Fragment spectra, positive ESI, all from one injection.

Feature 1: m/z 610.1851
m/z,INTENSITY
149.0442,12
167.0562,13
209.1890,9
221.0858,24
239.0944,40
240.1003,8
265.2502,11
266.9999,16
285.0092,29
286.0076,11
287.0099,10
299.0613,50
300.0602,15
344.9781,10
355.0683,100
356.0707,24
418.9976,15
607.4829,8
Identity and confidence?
Likely siloxane background ion. This scan alone may not settle the call. Confidence 0.93. It comes off at 456 s.

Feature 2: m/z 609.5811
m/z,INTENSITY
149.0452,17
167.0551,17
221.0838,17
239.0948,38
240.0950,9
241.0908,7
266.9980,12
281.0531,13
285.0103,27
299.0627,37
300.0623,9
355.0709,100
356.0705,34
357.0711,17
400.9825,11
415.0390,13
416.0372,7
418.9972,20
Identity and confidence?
By mass alone: 149.0452 C6H5N4O+. It comes off at 456 s.

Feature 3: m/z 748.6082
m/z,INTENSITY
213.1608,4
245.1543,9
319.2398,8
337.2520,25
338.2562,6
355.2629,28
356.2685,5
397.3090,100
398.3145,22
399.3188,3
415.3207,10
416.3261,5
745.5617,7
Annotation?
Ion C45H82NO7+, likely [M+NH4]+ of C45H78O7; structure open. Confidence 0.71. It comes off at 443 s.
Peaks: m/z 337.2520 C24H33O+; m/z 355.2629 C24H35O2+; m/z 397.3090 C27H41O2+; m/z 415.3207 C27H43O3+

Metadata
Mass spectrometer: maXis
This injection: run type: standard; method: LC-MS/MS, maXis Q-ToF, positive mode; material: synthetic acyl ester mixture with fatty acid C16:0
Title: Synthetic mixtures of acyl esters
MassIVE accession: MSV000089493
